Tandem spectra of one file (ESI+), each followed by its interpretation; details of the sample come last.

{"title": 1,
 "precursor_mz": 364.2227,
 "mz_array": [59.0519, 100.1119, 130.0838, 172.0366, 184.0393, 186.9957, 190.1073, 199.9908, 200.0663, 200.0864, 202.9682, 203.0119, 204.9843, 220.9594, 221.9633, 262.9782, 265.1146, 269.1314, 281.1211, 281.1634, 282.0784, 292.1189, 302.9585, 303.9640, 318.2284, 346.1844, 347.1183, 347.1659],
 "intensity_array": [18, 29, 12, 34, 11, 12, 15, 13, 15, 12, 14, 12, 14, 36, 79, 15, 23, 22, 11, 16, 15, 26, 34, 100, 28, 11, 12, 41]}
Small ions: 100.1119 C6H14N+. It comes off at 0.4 min.

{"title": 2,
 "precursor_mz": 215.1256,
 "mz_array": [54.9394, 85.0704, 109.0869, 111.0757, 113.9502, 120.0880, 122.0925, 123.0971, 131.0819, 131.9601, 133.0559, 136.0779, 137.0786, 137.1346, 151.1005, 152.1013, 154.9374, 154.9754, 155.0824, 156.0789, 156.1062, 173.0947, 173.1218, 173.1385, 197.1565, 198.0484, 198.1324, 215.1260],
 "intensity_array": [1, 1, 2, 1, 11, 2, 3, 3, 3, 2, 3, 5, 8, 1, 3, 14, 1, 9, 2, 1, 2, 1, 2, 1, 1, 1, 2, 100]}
The ion is C9H20NaO4+. Another ion of the same compound would help confirm this. It comes off at 0.5 min.

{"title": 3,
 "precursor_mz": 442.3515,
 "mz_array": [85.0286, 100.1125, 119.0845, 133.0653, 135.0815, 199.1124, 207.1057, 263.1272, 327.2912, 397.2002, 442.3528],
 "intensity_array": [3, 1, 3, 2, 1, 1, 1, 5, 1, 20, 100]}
Small ions: 135.0815 C9H11O+, 85.0286 C4H5O2+. It comes off at 1.2 min.

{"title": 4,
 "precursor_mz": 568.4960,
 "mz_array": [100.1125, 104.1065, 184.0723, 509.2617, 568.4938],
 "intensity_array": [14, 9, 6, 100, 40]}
Small ions: 104.1065 C5H14NO+, 100.1125 C6H14N+. It comes off at 1.5 min.

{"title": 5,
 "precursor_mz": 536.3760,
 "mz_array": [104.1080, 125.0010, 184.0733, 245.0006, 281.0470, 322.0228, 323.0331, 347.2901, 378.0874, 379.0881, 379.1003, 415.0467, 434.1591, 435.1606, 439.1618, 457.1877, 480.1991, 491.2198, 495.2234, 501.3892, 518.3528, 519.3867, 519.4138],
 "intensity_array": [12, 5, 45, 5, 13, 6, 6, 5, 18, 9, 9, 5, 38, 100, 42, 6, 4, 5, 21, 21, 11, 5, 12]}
The ion is C27H55NO7P+. It comes off at 2.1 min.

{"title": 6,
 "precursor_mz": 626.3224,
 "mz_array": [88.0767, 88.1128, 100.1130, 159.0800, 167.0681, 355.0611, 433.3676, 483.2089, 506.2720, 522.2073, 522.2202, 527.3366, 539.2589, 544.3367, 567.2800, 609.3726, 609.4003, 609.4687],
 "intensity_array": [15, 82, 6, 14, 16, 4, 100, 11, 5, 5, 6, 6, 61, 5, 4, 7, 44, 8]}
Small ions: 100.1130 C6H14N+, 88.1128 C5H14N+, 88.0767 C4H10NO+. It comes off at 2.9 min.

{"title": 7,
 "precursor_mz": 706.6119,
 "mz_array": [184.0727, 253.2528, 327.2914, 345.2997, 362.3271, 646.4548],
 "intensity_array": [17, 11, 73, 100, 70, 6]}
Ranked ion formulas (unconfirmed): C40H85NO6P+, score 0.66. If right, neutral C40H84NO6P, [M+H]+. It comes off at 3.2 min.

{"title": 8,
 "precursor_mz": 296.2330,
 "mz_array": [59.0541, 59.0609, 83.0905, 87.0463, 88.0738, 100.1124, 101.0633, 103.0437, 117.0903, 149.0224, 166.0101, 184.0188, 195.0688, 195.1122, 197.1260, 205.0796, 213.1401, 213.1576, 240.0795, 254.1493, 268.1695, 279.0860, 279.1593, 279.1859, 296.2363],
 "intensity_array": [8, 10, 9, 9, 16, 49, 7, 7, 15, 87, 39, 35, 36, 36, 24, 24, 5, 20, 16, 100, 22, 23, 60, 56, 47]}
Small ions: 100.1124 C6H14N+, 59.0609 C2H7N2+. It comes off at 3.3 min.

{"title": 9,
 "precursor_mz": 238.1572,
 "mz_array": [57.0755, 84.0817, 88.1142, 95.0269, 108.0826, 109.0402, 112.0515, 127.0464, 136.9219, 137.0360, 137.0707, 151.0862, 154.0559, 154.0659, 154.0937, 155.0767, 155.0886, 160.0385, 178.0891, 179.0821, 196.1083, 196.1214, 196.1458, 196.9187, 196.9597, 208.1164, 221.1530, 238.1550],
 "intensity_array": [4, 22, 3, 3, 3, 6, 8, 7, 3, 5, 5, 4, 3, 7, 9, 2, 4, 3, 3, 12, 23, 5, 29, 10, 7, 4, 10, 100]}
Precursor loses C2H2O to 196.1458. Small ions: 84.0817 C5H10N+. It comes off at 3.4 min.

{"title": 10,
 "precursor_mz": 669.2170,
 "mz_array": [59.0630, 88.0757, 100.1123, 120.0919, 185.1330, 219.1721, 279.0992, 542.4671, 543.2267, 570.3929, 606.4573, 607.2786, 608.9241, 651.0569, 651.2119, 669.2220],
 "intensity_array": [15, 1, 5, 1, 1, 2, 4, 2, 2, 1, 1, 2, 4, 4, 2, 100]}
Small ions: 100.1123 C6H14N+, 88.0757 C4H10NO+. It comes off at 3.9 min.

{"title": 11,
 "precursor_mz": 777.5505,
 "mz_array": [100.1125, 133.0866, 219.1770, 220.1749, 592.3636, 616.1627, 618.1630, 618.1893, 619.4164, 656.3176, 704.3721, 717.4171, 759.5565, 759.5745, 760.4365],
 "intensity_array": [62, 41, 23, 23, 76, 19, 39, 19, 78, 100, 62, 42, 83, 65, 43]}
Small ions: 133.0866 C6H13O3+, 100.1125 C6H14N+. It comes off at 4.0 min.

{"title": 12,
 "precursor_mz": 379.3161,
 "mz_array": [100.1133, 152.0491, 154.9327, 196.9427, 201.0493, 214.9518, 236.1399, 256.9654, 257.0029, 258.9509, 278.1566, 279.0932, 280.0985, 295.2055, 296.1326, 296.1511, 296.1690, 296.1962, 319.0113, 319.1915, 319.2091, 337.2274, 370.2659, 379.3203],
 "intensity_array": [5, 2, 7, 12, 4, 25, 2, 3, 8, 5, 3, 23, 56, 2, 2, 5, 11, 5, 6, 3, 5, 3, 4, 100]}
Best ion formula, uncertain: C22H44NaO3+. Another ion of the same compound would help confirm this. It comes off at 4.9 min.

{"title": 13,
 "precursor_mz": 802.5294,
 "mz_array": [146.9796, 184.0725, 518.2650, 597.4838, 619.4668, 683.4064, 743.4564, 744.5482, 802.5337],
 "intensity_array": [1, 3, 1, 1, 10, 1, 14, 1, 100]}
Best ion formula, uncertain: C44H78NNaO8P+. Class: Glycerophospholipids. Confidence 0.87. It comes off at 5.5 min.

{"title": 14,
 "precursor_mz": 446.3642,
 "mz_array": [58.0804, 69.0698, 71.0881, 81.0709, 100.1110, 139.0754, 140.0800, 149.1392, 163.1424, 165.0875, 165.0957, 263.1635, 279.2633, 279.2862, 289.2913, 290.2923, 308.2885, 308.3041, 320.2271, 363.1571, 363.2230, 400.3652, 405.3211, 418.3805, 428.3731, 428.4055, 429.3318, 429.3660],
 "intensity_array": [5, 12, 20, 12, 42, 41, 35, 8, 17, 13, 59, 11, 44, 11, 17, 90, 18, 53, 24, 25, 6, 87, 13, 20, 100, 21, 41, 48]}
Small ions: 149.1392 C5H17N4O+, 81.0709 C6H9+, 69.0698 C5H9+. It comes off at 5.6 min.

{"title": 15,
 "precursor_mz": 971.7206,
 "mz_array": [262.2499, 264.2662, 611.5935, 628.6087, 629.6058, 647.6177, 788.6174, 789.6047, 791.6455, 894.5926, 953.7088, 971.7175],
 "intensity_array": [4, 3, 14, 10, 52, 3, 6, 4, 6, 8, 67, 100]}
Best ion formula, uncertain: C54H100NO13+. What was isolated is the M+1 isotope of that ion. It comes off at 7.3 min.

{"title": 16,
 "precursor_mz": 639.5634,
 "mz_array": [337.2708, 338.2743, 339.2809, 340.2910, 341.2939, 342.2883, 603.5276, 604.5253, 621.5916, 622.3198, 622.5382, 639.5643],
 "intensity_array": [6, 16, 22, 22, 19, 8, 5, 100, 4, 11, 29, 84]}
Precursor loses NH3 to 622.5382, H2O + NH3 to 604.5253. It comes off at 7.7 min.

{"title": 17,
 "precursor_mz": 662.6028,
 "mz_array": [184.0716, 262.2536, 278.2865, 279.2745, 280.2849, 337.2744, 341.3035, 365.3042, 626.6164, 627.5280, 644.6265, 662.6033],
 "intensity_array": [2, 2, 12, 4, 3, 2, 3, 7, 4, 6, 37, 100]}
Best ion formula, uncertain: C40H81NNaO4+. Another ion of the same compound would help confirm this. It comes off at 8.2 min.

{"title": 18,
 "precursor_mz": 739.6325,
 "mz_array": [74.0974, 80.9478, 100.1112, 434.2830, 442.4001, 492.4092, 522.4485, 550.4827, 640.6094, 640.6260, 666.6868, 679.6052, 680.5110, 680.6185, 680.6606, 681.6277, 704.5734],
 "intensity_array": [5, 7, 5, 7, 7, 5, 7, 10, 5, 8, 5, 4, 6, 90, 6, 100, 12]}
Small ions: 100.1112 C6H14N+, 74.0974 C4H12N+. It comes off at 9.2 min.

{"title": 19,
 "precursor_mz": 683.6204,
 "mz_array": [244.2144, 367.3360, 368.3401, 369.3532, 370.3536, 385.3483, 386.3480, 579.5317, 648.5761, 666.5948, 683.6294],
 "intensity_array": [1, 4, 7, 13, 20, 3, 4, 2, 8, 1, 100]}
Ranked ion formulas (unconfirmed): C41H84N2O3P+, score 0.13. It comes off at 9.2 min.

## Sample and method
Species: Homo sapiens
Method: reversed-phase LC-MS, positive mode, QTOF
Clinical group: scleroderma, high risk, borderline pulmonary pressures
Treatment: peak exercise
Material: plasma
Study: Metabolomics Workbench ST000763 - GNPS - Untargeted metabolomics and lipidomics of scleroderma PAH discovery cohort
